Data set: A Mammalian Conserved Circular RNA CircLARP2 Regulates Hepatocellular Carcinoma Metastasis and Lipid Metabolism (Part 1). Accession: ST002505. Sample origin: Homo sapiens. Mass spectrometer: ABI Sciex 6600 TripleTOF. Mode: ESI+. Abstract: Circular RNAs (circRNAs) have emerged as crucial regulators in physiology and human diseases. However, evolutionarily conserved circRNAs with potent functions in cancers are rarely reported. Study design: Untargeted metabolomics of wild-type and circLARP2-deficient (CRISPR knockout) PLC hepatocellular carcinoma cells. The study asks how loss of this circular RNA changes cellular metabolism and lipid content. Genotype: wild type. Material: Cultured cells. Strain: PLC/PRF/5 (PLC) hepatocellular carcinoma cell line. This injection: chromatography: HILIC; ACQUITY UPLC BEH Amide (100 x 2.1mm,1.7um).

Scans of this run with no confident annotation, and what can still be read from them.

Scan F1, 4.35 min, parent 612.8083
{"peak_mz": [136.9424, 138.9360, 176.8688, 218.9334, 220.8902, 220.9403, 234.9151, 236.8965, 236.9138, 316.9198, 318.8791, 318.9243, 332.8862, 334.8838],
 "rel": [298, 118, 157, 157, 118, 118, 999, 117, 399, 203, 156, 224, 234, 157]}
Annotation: Reads as inorganic or metal-containing ion.

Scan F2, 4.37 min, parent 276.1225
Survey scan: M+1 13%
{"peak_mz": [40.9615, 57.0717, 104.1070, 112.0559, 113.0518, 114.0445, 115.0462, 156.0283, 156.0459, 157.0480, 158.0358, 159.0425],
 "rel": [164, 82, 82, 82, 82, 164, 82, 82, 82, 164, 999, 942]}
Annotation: Formula candidates: C15H18NO4+, score 0.91. If right, neutral C15H17NO4, [M+H]+. Assuming C15H18NO4+: fragments: 159.0425 C10H7O2+, 157.0480 C7H9O4+, 156.0283 C6H6NO4+.

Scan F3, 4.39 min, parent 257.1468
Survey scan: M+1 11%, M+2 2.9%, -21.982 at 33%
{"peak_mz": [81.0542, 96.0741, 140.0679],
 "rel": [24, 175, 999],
 "annotation": ["", "", "C5H11NNaO2+"]}
Annotation: Best ion formula, uncertain: C10H22N2NaO4+. Class: Carboxylic acids and derivatives.

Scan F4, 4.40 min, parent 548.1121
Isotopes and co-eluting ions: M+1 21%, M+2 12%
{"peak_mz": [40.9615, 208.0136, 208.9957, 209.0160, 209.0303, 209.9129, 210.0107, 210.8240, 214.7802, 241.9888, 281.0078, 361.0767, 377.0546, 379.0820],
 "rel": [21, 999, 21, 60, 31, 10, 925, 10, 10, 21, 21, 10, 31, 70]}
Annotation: Formula candidates: C16H27N3O16P+, score 0.09.

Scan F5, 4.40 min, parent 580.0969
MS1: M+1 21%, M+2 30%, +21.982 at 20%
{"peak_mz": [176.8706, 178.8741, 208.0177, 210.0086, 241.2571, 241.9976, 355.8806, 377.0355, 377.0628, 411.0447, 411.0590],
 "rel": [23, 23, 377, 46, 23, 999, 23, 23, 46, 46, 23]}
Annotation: Formula candidates: C16H28N3O16P2+, score 0.28.

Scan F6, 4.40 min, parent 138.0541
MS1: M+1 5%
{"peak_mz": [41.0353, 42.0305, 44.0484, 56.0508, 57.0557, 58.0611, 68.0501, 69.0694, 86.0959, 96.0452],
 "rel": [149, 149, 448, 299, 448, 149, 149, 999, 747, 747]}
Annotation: Composition C7H8NO2+; not identified further. A better scan would help confirm this. Much of the strong signal is not assigned to this ion.

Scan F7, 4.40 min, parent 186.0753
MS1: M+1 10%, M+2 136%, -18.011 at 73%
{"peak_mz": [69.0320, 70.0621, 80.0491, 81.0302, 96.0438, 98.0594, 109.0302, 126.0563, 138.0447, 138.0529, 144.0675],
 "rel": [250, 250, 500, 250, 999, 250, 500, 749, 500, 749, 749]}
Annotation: Composition C8H12NO4+; not identified further. This ion alone may not settle the call.

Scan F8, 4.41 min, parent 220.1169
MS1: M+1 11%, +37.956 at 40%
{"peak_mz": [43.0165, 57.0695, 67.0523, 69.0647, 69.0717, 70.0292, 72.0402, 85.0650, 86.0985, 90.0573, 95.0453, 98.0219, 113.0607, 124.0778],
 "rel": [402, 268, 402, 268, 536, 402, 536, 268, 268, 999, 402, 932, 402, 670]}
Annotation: Composition C9H18NO5+; not identified further. A better scan would help confirm this. Much of the strong signal is not assigned to this ion.
